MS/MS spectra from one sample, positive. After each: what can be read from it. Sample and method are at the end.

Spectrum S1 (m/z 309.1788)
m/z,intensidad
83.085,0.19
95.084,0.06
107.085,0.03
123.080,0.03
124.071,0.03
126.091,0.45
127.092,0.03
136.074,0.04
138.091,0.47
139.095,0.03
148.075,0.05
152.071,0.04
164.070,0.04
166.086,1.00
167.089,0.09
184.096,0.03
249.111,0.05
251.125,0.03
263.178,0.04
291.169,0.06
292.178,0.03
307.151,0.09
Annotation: Fragments with one fitting formula: 166.086 C9H12NO2+, 138.091 C8H12NO+, 126.091 C7H12NO+, 83.085 C6H11+. No confident formula. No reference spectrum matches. RT 245 s.

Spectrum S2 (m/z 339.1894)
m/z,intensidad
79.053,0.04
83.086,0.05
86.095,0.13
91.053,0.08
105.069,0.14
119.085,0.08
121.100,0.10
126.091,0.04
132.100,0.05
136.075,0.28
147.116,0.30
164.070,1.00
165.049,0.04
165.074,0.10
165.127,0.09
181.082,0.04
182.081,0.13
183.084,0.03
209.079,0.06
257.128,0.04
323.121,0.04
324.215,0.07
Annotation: Fragments with one fitting formula: 165.127 C11H17O+, 147.116 C11H15+, 136.075 C8H10NO+, 119.085 C9H11+, 105.069 C8H9+, 91.053 C7H7+, 86.095 C5H12N+. Often a marker: 136.075 (tyrosine immonium); isomers are possible. No confident formula. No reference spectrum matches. RT 250 s.

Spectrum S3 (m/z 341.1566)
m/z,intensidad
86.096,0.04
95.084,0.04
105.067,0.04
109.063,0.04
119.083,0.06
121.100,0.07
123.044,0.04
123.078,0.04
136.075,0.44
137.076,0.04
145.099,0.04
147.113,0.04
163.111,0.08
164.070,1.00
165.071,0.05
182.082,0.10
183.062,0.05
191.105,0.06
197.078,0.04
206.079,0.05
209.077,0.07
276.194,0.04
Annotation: Tentative composition C15H26NaO7+. The call may need more than this one scan. Much of the strong signal is not assigned to this ion. RT 253 s.

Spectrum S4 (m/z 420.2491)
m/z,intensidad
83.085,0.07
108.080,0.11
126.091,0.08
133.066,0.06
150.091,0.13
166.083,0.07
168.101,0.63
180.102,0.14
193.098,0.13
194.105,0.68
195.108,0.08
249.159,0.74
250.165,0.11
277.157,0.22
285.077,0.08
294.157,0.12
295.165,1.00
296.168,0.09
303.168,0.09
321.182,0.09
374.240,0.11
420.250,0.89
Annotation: Fragments with one fitting formula: 150.091 C9H12NO+, 126.091 C7H12NO+, 108.080 C7H10N+, 83.085 C6H11+. No confident formula. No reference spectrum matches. RT 255 s.

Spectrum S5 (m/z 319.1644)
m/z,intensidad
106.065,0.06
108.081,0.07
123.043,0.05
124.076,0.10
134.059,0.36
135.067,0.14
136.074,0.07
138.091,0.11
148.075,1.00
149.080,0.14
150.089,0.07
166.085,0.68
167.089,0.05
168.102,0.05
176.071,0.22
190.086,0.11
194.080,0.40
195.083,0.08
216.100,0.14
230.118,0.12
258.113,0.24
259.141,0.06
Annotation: Ion C17H23N2O4+, likely [M+H]+ of C17H22N2O4; structure open. Confidence 0.84. RT 260 s.
Annotated peaks: 216.100: C13H14NO2+ loss of C4H9NO2; 194.080: C10H12NO3+ loss of C7H11NO; 190.086: C11H12NO2+ loss of C6H11NO2; 166.085: C9H12NO2+ loss of C8H11NO2; 148.075: C9H10NO+ loss of C8H13NO3; 138.091: C8H12NO+ loss of C9H11NO3; 136.074: C8H10NO+ loss of C9H13NO3; 135.067: C8H9NO+•; 134.059: C8H8NO+ loss of C9H15NO3; 124.076: C7H10NO+ loss of C10H13NO3; 108.081: C7H10N+; 106.065: C7H8N+

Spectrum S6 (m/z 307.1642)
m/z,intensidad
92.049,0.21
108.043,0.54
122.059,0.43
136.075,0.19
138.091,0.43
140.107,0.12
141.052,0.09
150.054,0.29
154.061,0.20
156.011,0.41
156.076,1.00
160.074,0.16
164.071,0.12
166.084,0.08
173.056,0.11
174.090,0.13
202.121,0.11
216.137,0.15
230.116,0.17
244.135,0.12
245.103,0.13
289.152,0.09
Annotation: Ion C16H23N2O4+, likely [M+H]+ of C16H22N2O4; structure open. This scan alone may not settle the call. Confidence 0.77. RT 260 s.
Annotated peaks: 245.103: C14H15NO3+•; 230.116: C14H16NO2+ loss of C2H7NO2; 216.137: C14H18NO+ loss of C2H5NO3; 202.121: C13H16NO+ loss of C3H7NO3; 174.090: C11H12NO+ loss of C5H11NO3; 166.084: C9H12NO2+ loss of C7H11NO2; 150.054: C8H8NO2+ loss of C8H15NO2; 140.107: C8H14NO+ loss of C8H9NO3; 138.091: C8H12NO+ loss of C8H11NO3; 136.075: C8H10NO+ loss of C8H13NO3; 122.059: C7H8NO+ loss of C9H15NO3; 108.043: C6H6NO+ loss of C10H17NO3; 92.049: C6H6N+

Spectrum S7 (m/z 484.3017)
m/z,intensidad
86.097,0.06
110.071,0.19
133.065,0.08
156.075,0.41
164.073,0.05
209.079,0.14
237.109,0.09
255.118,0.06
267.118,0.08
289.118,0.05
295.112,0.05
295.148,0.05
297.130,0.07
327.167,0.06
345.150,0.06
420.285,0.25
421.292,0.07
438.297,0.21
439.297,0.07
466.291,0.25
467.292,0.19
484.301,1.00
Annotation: Precursor loses CH2O2 + H2O to 420.285. Fragments with one fitting formula: 110.071 C5H8N3+. Often a marker: 110.071 (histidine immonium); isomers are possible. No confident formula. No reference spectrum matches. RT 261 s.

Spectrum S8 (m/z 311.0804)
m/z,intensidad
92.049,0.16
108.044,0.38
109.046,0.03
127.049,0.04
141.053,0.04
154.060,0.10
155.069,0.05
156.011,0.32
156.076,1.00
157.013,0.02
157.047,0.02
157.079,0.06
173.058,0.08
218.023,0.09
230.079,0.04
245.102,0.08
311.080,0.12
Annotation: [M+H]+ of C12H14N4O4S, probably Sulfadimethoxine, COc1cc(NS(=O)(=O)c2ccc(N)cc2)nc(OC)n1. Likely class: Benzene and substituted derivatives. Confidence 0.79. RT 263 s.
Ranked candidates for C12H14N4O4S [M+H]+: Sulfadimethoxine, COc1cc(NS(=O)(=O)c2ccc(N)cc2)nc(OC)n1: 0.79; sulphamoprine, COc1cc(OC)nc(NS(=O)(=O)c2ccc(N)cc2)n1: 0.09; Sulfadoxine, COc1ncnc(NS(=O)(=O)c2ccc(N)cc2)c1OC: 0.05; not listed: 0.07
Annotated peaks: 311.080: C12H15N4O4S+ precursor; 245.102: C12H13N4O2+ loss of H2O2S; 218.023: C6H8N3O4S+ from *S(=O)(=O)Nc1cc(OC)nc(OC)n1; 156.076: C6H10N3O2+ from *Nc1cc(OC)nc(OC)n1; 156.011: C6H6NO2S+ from *S(=O)(=O)c1ccc(N)cc1; 155.069: C8H11O3+ loss of C4H4N4OS; 154.060: C6H8N3O2+ from *Nc1cc(OC)nc(OC)n1; 127.049: C5H7N2O2+ loss of C7H8N2O2S; 108.044: C6H6NO+; 92.049: C6H6N+ from *c1ccc(N)cc1

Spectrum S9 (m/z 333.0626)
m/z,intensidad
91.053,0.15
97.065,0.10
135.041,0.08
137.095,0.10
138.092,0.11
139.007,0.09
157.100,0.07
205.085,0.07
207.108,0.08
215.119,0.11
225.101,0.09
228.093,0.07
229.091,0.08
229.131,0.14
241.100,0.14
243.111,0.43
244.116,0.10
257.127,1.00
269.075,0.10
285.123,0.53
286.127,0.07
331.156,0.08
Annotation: Composition C12H14N4NaO4S+; not identified further. Another ion of the same compound would help confirm this. Much of the strong signal is not assigned to this ion. RT 263 s.

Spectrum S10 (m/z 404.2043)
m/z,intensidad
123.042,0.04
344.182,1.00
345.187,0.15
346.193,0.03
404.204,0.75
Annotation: Tentative composition C20H31NNaO6+. Confidence 0.75. RT 264 s.
Annotated peaks: 404.204: C20H31NNaO6+ precursor; 344.182: C18H27NNaO4+ loss of C2H4O2

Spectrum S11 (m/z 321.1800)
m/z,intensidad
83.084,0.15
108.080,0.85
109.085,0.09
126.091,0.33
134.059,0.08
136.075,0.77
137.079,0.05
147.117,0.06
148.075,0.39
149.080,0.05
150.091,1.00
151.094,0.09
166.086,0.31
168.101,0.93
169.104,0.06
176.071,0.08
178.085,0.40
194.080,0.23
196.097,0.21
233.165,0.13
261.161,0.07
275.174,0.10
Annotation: Tentative composition C17H25N2O4+. This scan alone may not settle the call. Confidence 0.77. RT 266 s.
Annotated peaks: 275.174: C16H23N2O2+ loss of CH2O2; 233.165: C14H21N2O+ loss of C3H4O3; 196.097: C10H14NO3+ loss of C7H11NO; 194.080: C10H12NO3+ loss of C7H13NO; 178.085: C10H12NO2+ loss of C7H13NO2; 168.101: C9H14NO2+ loss of C8H11NO2; 166.086: C9H12NO2+ loss of C8H13NO2; 150.091: C9H12NO+ loss of C8H13NO3; 148.075: C9H10NO+ loss of C8H15NO3; 136.075: C8H10NO+ loss of C9H15NO3; 134.059: C8H8NO+ loss of C9H17NO3; 126.091: C7H12NO+ loss of C10H13NO3; 108.080: C7H10N+; 83.084: C6H11+

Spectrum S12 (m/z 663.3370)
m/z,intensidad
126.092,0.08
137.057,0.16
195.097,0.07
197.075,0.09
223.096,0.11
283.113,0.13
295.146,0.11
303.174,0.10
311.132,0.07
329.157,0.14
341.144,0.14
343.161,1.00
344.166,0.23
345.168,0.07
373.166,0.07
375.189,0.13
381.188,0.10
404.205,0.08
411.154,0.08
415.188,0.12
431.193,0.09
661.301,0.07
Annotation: Ion C34H48N4NaO8+, likely [2M+Na]+ of C17H24N2O4; structure open. Another ion of the same compound would help confirm this. Confidence 0.83. RT 269 s.
Annotated peaks: 415.188: C27H27O4+; 404.205: C22H30NO6+; 375.189: C20H27N2O5+; 373.166: C13H26N4NaO7+; 343.161: C17H24N2NaO4+; 311.132: C11H20N4NaO5+; 303.174: C22H23O+; 295.146: C23H19+; 195.097: C6H15N2O5+

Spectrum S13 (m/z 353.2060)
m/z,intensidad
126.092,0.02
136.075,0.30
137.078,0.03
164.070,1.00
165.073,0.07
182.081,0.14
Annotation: Tentative composition C18H29N2O5+. Confidence 0.71. RT 270 s.
Annotated peaks: 182.081: C9H12NO3+ loss of C9H17NO2; 164.070: C9H10NO2+ loss of C9H19NO3; 136.075: C8H10NO+

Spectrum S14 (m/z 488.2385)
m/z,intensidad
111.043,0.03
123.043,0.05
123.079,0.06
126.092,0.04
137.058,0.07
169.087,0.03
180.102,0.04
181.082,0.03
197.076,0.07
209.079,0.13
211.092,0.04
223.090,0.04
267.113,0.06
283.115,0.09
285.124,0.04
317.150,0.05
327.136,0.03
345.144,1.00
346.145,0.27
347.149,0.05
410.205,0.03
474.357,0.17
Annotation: Composition C25H34N3O7+; not identified further. This scan alone may not settle the call. Confidence 0.92. RT 275 s.
Annotated peaks: 345.144: C18H21N2O5+ loss of C7H13NO2; 283.115: C14H19O6+

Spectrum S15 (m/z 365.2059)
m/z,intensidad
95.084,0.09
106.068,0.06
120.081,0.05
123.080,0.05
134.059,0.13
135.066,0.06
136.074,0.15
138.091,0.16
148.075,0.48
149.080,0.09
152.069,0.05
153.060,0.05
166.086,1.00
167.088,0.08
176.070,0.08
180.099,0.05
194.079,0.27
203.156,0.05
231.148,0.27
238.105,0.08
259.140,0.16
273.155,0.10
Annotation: Tentative composition C19H29N2O5+. Confidence 0.75. RT 278 s.
Annotated peaks: 238.105: C12H16NO4+ loss of C7H13NO; 231.148: C14H19N2O+ loss of C5H10O4; 176.070: C10H10NO2+ loss of C9H19NO3; 166.086: C9H12NO2+ loss of C10H17NO3; 152.069: C8H10NO2+; 148.075: C9H10NO+; 138.091: C8H12NO+; 134.059: C8H8NO+; 120.081: C8H10N+

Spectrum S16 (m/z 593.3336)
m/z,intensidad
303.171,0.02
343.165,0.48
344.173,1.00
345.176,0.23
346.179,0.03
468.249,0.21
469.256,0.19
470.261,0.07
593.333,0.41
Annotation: Ion C33H45N4O6+, likely [M+H]+ of C33H44N4O6; structure open. Likely class: Tetrapyrroles and derivatives. Confidence 0.73. RT 279 s.
Ranked candidates for C33H44N4O6 [M+H]+: CCC1=C(C)C(Cc2[nH]c(C=C3N=C(CC4NC(=O)C(C)C4CC)C(C)=C3CCC(=O)O)c(CCC(=O)O)c2C)NC1=O (in silico): 0.16; not listed: 0.84
Annotated peaks: 593.333: C33H45N4O6+ precursor; 469.256: C28H37O6+ loss of C5H8N4; 468.249: C28H36O6+•; 344.173: C22H22N3O+; 343.165: C22H21N3O+•

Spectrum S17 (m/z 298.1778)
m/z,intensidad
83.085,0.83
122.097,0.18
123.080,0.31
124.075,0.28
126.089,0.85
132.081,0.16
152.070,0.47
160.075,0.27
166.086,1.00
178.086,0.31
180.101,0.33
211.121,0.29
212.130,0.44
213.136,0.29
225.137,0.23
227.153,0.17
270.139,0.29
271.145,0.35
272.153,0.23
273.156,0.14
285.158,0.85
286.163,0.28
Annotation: Fragments with one fitting formula: 152.070 C8H10NO2+, 124.075 C7H10NO+, 83.085 C6H11+. No confident formula. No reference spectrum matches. RT 282 s.

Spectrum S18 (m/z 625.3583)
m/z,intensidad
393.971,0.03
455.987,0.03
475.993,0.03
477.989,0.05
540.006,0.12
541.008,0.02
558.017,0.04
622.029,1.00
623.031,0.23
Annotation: Composition C34H49N4O7+; not identified further. This scan alone may not settle the call. Much of the strong signal is not assigned to this ion. RT 283 s.

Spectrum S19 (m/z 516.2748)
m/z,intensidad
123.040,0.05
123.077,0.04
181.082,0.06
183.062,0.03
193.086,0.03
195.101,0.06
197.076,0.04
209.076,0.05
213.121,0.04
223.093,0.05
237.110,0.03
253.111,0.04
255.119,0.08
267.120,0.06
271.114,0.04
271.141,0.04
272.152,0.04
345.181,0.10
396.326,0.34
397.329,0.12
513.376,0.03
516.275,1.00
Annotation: Tentative composition C27H43NNaO5S+. Another ion of the same compound would help confirm this. RT 285 s.

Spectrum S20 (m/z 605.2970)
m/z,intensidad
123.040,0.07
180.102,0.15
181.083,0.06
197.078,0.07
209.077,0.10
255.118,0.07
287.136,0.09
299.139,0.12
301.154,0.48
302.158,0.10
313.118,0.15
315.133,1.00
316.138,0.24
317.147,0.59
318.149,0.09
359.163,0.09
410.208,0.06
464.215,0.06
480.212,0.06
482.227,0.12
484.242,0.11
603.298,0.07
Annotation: Ion C33H41N4O7+, likely [M+H]+ of C33H40N4O7; structure open. Likely class: Tetrapyrroles and derivatives. Confidence 0.77. RT 285 s.
Annotated peaks: 484.242: C26H34N3O6+ loss of C7H7NO; 464.215: C26H30N3O5+ loss of C7H11NO2; 359.163: C24H23O3+; 315.133: C17H19N2O4+; 313.118: C20H15N3O+•; 301.154: C17H21N2O3+; 255.118: C8H19N2O7+; 180.102: C10H14NO2+

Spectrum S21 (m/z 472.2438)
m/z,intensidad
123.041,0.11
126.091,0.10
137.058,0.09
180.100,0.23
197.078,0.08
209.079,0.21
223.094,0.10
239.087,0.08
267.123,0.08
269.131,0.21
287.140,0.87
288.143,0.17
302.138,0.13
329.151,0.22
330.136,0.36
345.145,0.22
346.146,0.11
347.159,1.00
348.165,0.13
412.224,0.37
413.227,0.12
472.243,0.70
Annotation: Composition C25H34N3O6+; not identified further. This scan alone may not settle the call. RT 292 s.

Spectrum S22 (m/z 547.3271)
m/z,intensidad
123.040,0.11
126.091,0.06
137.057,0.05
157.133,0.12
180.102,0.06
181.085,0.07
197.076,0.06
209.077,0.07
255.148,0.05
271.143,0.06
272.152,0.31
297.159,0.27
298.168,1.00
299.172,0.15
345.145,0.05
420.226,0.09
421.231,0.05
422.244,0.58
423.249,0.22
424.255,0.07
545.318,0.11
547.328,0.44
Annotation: Tentative composition C32H43N4O4+. This scan alone may not settle the call. RT 295 s.

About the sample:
Study organism: Homo sapiens
Acquired on: maXis
Sample: method: C18 RP-UHPLC, positive polarity, Bruker maXis Impact; extract: ethanol
Dataset: CIAO C18-LC-MS/MS Positive Polarity
Accession: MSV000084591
